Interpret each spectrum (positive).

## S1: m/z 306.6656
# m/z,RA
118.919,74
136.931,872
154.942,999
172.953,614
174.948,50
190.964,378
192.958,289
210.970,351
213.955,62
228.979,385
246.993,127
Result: Reads as inorganic or metal-containing ion. Retention time: 7.6 min.

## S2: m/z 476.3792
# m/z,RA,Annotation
85.028,266,C4H5O2+
107.086,65,C8H11+
109.101,124,C8H13+
121.099,85,C9H13+
135.118,79,C10H15+
144.105,154,
476.378,999,C29H50NO4+ (precursor)
Result: Tentative composition C29H50NO4+. This scan alone may not settle the call. Retention time: 7.6 min.

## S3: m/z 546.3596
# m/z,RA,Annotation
86.096,32,
104.107,344,C5H14NO+
105.112,21,
146.983,176,
184.075,47,
341.308,192,
342.311,48,
443.258,27,
477.235,20,
487.285,999,C23H45NaO7P+ (C3H9N lost)
488.288,274,
489.293,51,
506.370,50,
513.814,21,
543.347,28,
543.856,24,
546.358,192,
Result: A weak lead: LPC 18:0, C26H54NO7P, [M+Na]+. Retention time: 7.6 min.

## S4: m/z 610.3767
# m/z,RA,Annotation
112.076,173,C6H10NO+
113.079,37,
126.089,26,
154.088,153,C8H12NO2+
172.098,999,C8H14NO3+
173.100,93,
184.074,118,
190.107,50,C8H16NO4+
341.308,326,C21H41O3+
342.314,35,
344.112,33,
487.278,24,
531.390,25,
610.378,63,C29H57NO10P+ (precursor)
Result: Likely formula C29H56NO10P ([M+H]+, ion C29H57NO10P+). Retention time: 7.7 min.
Candidates for C29H56NO10P [M+H]+, with the chance of each: CCCCCCCCCCCCCCCCCC(=O)OCC(O)COP(=O)(O)OCC(NC(=O)CCCC)C(=O)O, p=24%; CCCCCCCCCCCCCCCCCC(=O)OCC(O)COP(=O)(O)OCCNC(=O)CCCCC(=O)O (in silico), p=3%; not listed, p=73%

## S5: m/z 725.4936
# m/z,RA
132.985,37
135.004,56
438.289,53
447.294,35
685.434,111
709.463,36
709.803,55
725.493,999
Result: Tentative composition C39H73NaO8P+. The selected precursor is its M+2 isotope peak. Retention time: 12.6 min.

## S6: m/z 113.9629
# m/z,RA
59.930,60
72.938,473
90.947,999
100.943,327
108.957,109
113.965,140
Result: Reads as inorganic or metal-containing ion. Retention time: 13.3 min.

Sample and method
Source given for the study: food metagenome
MS platform: maXis
Method: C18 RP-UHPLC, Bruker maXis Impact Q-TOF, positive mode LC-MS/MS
Material: food and beverage
Extract: ethanol
Dataset: Global Foodomics dataset 3500
